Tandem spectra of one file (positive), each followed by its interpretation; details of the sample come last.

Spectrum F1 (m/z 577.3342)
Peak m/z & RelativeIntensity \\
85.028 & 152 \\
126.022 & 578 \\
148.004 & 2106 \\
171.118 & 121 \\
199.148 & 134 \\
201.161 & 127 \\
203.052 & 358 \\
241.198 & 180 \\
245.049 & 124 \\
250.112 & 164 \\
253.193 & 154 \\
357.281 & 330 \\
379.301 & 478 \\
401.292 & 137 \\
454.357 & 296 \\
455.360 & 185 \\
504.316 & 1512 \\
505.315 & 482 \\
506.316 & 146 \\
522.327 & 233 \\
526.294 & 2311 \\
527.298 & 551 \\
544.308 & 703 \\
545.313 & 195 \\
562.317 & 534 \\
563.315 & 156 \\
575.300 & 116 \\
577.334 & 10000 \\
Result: Composition C30H50NaO9+; not identified further. Another ion of the same compound would help confirm this. Eluted at 5.6 min.

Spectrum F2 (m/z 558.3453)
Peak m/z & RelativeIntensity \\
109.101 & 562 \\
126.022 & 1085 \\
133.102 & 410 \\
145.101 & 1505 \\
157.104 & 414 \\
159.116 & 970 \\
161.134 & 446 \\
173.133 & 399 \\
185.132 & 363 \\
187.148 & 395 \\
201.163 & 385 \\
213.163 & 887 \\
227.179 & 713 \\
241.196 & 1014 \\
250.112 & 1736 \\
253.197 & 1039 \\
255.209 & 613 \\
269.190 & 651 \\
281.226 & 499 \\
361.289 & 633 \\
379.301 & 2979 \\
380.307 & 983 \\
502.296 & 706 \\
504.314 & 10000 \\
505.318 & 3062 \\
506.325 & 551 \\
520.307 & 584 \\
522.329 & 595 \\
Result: Tentatively CC(CCCC(C)C1CCC2C3C(O)CC4CC(O)CCC4(C)C3CC(O)C12C)C(=O)NCCS(=O)(=O)O or a related isomer (C29H51NO7S, [M+H]+). Likely class: Steroids and steroid derivatives. (p = 0.51). Eluted at 5.5 min.
Assigned peaks: 504.314 = C29H46NO4S+; 361.289 = C27H37+; 281.226 = C21H29+; 269.190 = C19H25O+; 250.112 = C10H20NO4S+; 241.196 = C18H25+; 227.179 = C17H23+; 213.163 = C16H21+; 159.116 = C12H15+; 145.101 = C11H13+; 133.102 = C10H13+; 126.022 = C2H8NO3S+; 109.101 = C8H13+
Candidates for C29H51NO7S [M+H]+, with the chance of each: CC(CCCC(C)C1CCC2C3C(O)CC4CC(O)CCC4(C)C3CC(O)C12C)C(=O)NCCS(=O)(=O)O, p=27%; CC(CCCC(C)C1C(O)CC2C3C(O)CC4CC(O)CCC4(C)C3CCC21C)C(=O)NCCS(=O)(=O)O (in silico), p=6%; CC(CCCC(C)C1CCC2C3C(O)CC4CC(O)CC(O)C4(C)C3CCC12C)C(=O)NCCS(=O)(=O)O, p=5%; none of these, p=62%

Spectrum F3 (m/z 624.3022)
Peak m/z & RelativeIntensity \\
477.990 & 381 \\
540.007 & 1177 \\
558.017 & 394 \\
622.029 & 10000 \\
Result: Best ion formula, uncertain: C31H46NO12+. The call may need more than this one scan. Much of the strong signal is not assigned to this ion. Eluted at 5.3 min.

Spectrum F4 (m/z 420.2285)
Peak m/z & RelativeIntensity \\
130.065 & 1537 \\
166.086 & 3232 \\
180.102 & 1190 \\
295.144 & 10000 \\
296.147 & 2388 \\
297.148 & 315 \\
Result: Best ion formula, uncertain: C25H30N3O3+. (p = 0.61). Eluted at 5.5 min.
Assigned peaks: 295.144 = C18H19N2O2+; 180.102 = C10H14NO2+; 166.086 = C9H12NO2+; 130.065 = C9H8N+

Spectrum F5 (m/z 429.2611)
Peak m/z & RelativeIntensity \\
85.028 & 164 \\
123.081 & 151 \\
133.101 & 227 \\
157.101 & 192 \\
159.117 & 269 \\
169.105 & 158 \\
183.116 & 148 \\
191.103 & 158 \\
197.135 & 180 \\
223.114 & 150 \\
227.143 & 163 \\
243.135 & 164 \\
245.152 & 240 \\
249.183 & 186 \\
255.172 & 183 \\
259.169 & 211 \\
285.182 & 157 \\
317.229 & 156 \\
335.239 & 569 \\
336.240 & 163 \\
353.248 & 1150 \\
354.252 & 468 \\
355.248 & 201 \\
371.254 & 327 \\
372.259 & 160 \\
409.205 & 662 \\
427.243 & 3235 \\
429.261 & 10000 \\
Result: Composition C24H38NaO5+; not identified further. Eluted at 5.3 min.

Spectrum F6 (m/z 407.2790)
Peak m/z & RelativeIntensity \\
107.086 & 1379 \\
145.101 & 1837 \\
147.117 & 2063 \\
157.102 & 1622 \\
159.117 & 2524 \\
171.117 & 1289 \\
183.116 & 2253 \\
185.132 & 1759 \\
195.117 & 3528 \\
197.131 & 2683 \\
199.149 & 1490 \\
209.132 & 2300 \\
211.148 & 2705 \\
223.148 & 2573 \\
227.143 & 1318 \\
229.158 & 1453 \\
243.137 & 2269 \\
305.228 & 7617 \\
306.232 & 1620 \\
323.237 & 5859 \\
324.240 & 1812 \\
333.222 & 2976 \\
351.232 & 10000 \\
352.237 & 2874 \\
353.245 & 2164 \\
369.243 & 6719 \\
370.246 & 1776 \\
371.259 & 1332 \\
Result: Composition C24H39O5+; not identified further. Eluted at 5.1 min.

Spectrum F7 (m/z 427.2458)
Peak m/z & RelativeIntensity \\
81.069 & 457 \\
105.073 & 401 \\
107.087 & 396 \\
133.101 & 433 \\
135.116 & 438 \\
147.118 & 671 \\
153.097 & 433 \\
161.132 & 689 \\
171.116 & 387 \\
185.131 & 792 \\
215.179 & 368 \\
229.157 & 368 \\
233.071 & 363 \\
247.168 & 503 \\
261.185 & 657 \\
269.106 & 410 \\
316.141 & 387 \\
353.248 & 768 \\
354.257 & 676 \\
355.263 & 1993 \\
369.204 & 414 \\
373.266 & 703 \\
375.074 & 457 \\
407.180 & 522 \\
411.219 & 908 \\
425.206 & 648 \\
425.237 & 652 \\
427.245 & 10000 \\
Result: Best ion formula, uncertain: C24H36NaO5+. (p = 0.69). Eluted at 5.1 min.
Assigned peaks: 369.204 = C21H30NaO4+; 353.248 = C24H33O2+; 261.185 = C17H25O2+; 247.168 = C14H24NaO2+; 229.157 = C14H22NaO+; 215.179 = C16H23+; 171.116 = C13H15+; 161.132 = C12H17+; 133.101 = C10H13+; 81.069 = C6H9+

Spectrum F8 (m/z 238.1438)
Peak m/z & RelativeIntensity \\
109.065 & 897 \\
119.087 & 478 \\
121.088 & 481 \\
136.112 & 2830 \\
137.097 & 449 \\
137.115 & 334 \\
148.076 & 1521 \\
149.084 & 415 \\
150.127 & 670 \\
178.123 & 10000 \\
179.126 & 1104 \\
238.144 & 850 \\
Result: Likely formula C13H19NO3 ([M+H]+, ion C13H20NO3+). (p = 0.88). Eluted at 5.4 min.
Assigned peaks: 238.144 = C13H20NO3+ precursor; 178.123 = C11H16NO+; 150.127 = C10H16N+; 148.076 = C9H10NO+; 137.097 = C9H13O+; 136.112 = C9H14N+; 109.065 = C7H9O+

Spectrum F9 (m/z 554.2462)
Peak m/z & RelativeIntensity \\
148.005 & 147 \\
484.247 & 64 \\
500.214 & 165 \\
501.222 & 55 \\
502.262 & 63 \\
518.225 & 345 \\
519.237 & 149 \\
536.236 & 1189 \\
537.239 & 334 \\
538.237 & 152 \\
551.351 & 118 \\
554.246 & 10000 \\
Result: Neutral losses: H2O to 536.236, 2 H2O to 518.225, 3 H2O to 500.214. No confident formula. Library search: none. Eluted at 4.9 min.

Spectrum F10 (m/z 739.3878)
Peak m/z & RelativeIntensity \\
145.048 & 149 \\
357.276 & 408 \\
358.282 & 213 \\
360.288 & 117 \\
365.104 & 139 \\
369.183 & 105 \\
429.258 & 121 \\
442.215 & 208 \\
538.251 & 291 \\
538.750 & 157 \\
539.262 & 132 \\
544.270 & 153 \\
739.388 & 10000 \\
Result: Best ion formula, uncertain: C36H60NaO14+. A better scan would help confirm this. Eluted at 5.4 min.

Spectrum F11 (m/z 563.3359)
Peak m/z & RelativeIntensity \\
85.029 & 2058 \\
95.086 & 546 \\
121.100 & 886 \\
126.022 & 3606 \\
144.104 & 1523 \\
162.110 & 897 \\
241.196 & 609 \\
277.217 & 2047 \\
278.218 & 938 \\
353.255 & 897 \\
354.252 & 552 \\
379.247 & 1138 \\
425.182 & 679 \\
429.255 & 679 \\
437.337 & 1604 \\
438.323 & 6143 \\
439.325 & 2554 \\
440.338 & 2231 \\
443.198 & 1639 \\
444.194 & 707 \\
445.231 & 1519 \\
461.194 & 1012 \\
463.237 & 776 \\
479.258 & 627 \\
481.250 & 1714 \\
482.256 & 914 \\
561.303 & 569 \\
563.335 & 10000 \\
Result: Best ion formula, uncertain: C27H51N2O8S+. A better scan would help confirm this. (p = 0.70). Eluted at 5.3 min.
Assigned peaks: 563.335 = C27H51N2O8S+ precursor; 482.256 = C25H40NO6S+; 481.250 = C25H39NO6S+•; 479.258 = C25H39N2O5S+; 463.237 = C22H39O8S+; 440.338 = C25H46NO5+; 437.337 = C25H45N2O4+; 429.255 = C22H39NO5S+•; 379.247 = C22H35O5+; 353.255 = C17H37O7+; 277.217 = C18H29O2+; 241.196 = C18H25+; 126.022 = C2H8NO3S+; 121.100 = C9H13+; 95.086 = C7H11+; 85.029 = C4H5O2+
Candidates for C27H50N2O8S [M+H]+, with the chance of each: C[N+](C)(C)CC(CC(=O)[O-])OC(=O)CCCCCCCC=CCCCCCCCC(=O)NCCS(=O)(=O)O (in silico), p=11%; none of these, p=89%

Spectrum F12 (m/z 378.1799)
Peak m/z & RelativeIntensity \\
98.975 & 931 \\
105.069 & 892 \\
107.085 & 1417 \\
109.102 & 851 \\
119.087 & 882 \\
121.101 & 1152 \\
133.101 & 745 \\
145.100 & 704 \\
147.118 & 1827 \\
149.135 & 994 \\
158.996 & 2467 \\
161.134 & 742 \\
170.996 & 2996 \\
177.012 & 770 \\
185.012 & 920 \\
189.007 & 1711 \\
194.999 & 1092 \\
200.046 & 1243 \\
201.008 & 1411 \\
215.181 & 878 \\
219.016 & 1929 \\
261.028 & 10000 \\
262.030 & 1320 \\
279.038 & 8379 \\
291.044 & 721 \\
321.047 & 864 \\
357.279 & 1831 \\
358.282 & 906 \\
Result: Small ions: 133.101 C10H13+, 121.101 C9H13+, 107.085 C8H11+. No confident formula. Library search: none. Eluted at 5.4 min.

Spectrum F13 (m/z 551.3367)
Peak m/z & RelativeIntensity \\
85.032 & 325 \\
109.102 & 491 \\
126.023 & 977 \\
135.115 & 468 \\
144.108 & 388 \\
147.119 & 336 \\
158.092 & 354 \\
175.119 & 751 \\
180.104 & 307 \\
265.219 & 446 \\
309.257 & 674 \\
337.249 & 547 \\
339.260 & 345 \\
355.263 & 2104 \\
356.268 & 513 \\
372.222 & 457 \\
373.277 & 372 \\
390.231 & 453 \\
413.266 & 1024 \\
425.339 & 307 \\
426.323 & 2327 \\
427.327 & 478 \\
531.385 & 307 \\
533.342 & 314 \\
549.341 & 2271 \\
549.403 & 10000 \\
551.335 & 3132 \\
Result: Composition C26H51N2O8S+; not identified further. A better scan would help confirm this. Much of the strong signal is not assigned to this ion. Eluted at 5.1 min.

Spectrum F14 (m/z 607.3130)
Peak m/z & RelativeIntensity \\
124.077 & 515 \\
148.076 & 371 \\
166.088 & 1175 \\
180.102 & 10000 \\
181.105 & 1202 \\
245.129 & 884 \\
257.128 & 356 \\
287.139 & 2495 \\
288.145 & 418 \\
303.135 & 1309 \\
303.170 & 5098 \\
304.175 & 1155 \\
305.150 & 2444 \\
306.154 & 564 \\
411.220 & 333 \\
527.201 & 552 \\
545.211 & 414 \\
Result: Best ion formula, uncertain: C33H43N4O7+. Likely class: Tetrapyrroles and derivatives. (p = 0.82). Eluted at 5.1 min.
Assigned peaks: 305.150 = C16H21N2O4+; 303.170 = C17H23N2O3+; 303.135 = C16H19N2O4+; 287.139 = C16H19N2O3+; 245.129 = C14H17N2O2+; 180.102 = C10H14NO2+

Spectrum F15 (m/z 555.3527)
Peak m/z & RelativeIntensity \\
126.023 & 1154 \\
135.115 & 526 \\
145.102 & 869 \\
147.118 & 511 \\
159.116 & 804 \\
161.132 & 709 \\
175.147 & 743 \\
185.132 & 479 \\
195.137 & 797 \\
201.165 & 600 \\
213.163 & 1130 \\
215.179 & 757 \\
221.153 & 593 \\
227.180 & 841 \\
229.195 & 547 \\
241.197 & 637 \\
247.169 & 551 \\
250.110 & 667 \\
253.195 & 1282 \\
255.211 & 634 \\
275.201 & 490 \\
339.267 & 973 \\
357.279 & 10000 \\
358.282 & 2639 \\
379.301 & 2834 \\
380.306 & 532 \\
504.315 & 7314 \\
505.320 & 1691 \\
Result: Tentatively CC(CCC(=O)O)C1CCC2C3CCC4CC(OC5OC(CO)C(O)C(O)C5O)CCC4(C)C3CC(O)C12C or a related isomer (C30H50O9, [M+H]+). Likely class: Steroids and steroid derivatives. (p = 0.50). Eluted at 5.6 min.
Assigned peaks: 379.301 = C27H39O+; 357.279 = C24H37O2+; 275.201 = C18H27O2+; 255.211 = C19H27+; 253.195 = C19H25+; 247.169 = C16H23O2+; 229.195 = C17H25+; 227.180 = C17H23+; 221.153 = C14H21O2+; 215.179 = C16H23+; 213.163 = C16H21+; 195.137 = C12H19O2+; 185.132 = C14H17+; 175.147 = C13H19+; 161.132 = C12H17+; 159.116 = C12H15+; 147.118 = C11H15+; 145.102 = C11H13+
Candidates for C30H50O9 [M+H]+, with the chance of each: CC(CCC(=O)O)C1CCC2C3CCC4CC(OC5OC(CO)C(O)C(O)C5O)CCC4(C)C3CC(O)C12C, p=30%; chenodeoxycholic acid-3-O-glucoside, CC(CCC(=O)O)C1CCC2C3C(O)CC4CC(OC5OC(CO)C(O)C(O)C5O)CCC4(C)C3CCC12C, p=9%; CC(CCC(=O)O)C1CCC2C3CC(OC4OC(CO)C(O)C(O)C4O)C4CC(O)CCC4(C)C3CCC12C, p=5%; none of these, p=56%

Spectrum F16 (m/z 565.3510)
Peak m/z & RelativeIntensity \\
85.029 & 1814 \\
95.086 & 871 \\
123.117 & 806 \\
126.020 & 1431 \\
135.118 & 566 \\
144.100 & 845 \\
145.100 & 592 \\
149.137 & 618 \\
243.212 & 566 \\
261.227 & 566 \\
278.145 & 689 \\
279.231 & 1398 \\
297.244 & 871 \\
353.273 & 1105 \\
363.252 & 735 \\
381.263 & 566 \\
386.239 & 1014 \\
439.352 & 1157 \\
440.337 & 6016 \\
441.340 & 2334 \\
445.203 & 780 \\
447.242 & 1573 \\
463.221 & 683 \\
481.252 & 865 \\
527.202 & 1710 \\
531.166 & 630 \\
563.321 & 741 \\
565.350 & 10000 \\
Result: Likely formula C27H52N2O8S ([M+H]+, ion C27H53N2O8S+). A better scan would help confirm this. (p = 0.77). Eluted at 5.3 min.
Assigned peaks: 565.350 = C27H53N2O8S+ precursor; 447.242 = C22H39O7S+; 440.337 = C25H46NO5+; 439.352 = C25H47N2O4+; 381.263 = C22H37O5+; 297.244 = C21H31N+•; 278.145 = C15H22N2OS+•; 123.117 = C9H15+; 95.086 = C7H11+; 85.029 = C4H5O2+
Candidates for C27H52N2O8S [M+H]+, with the chance of each: C[N+](C)(C)CC(CC(=O)[O-])OC(=O)CCCCCCCCCCCCCCCCC(=O)NCCS(=O)(=O)O (in silico), p=16%; none of these, p=84%

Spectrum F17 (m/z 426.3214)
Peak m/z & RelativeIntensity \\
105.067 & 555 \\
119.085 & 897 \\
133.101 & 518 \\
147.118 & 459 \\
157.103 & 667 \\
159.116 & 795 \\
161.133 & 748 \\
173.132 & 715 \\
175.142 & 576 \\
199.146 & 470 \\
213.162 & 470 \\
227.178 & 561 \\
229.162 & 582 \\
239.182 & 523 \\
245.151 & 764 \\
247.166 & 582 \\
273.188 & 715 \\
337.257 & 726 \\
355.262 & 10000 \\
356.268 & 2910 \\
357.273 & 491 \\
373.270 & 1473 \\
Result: Likely cholic acid, CC(CCC(=O)O)C1CCC2C3C(O)CC4CC(O)CCC4(C)C3CC(O)C12C or a close isomer (C24H40O5, [M+NH4]+). Likely class: Steroids and steroid derivatives. Another ion of the same compound would help confirm this. (p = 0.71). Eluted at 5.6 min.
Assigned peaks: 355.262 = C24H35O2+; 173.132 = C13H17+; 161.133 = C12H17+; 147.118 = C11H15+; 133.101 = C10H13+; 119.085 = C9H11+

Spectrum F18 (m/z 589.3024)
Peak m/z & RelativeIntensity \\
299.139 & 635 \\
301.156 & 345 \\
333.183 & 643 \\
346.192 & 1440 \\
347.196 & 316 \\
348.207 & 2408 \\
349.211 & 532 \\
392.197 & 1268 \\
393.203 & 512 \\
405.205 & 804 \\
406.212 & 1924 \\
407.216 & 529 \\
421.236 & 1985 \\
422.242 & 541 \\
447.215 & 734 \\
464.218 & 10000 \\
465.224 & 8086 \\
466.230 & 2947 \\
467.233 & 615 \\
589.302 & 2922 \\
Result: Likely formula C33H40N4O6 ([M+H]+, ion C33H41N4O6+). Likely class: Tetrapyrroles and derivatives. (p = 0.87). Eluted at 5.0 min.
Assigned peaks: 589.302 = C33H41N4O6+ precursor; 464.218 = C26H30N3O5+; 422.242 = C25H32N3O3+; 406.212 = C24H28N3O3+; 392.197 = C23H26N3O3+; 348.207 = C22H26N3O+; 346.192 = C22H24N3O+; 299.139 = C17H19N2O3+
Candidates for C33H40N4O6 [M+H]+, with the chance of each: CC=C1C(=CC2=NC(=Cc3[nH]c(CC4NC(=O)C(CC)=C4C)c(C)c3CCC(=O)O)C(CCC(=O)O)=C2C)NC(=O)C1C (in silico), p=13%; none of these, p=87%

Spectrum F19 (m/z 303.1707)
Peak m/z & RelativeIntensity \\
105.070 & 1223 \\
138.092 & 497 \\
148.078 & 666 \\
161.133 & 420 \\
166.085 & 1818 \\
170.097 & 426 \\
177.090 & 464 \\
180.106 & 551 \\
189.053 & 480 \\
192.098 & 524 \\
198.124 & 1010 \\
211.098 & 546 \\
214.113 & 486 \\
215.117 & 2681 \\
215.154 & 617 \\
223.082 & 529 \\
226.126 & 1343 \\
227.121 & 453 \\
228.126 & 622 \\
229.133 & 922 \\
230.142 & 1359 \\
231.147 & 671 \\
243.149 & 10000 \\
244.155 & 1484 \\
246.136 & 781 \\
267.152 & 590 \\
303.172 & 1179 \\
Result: Tentatively CCC1=C(C)C(=O)NC1=Cc1[nH]c(C)c(CCC(=O)O)c1C or a related isomer (C17H22N2O3, [M+H]+). Likely class: Tetrapyrroles and derivatives. (p = 0.51). Eluted at 5.2 min.
Assigned peaks: 303.172 = C17H23N2O3+ precursor; 243.149 = C15H19N2O+; 230.142 = C14H18N2O+•; 229.133 = C14H17N2O+; 215.154 = C14H19N2+; 215.117 = C13H15N2O+; 177.090 = C11H13O2+; 170.097 = C12H12N+; 166.085 = C9H12NO2+; 161.133 = C12H17+; 138.092 = C8H12NO+; 105.070 = C8H9+
Candidates for C17H22N2O3 [M+H]+, with the chance of each: CCC1=C(C)C(=O)NC1=Cc1[nH]c(C)c(CCC(=O)O)c1C, p=20%; CCC1=C(CC)C(=Cc2[nH]cc(CCC(=O)O)c2C)NC1=O, p=4%; CCC1=C(C)C(=O)NC1=Cc1cc(C)c(CCCC(=O)O)[nH]1, p=3%; none of these, p=73%

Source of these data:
Species: Acinonyx jubatus
MS platform: maXis
Study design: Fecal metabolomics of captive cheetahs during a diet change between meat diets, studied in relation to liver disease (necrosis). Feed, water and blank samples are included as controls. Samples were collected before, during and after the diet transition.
This injection: health: healthy; time: DAY 4; material: feces; treatment: diet change to new meat diet; method: C18 positive ESI maXis
Project: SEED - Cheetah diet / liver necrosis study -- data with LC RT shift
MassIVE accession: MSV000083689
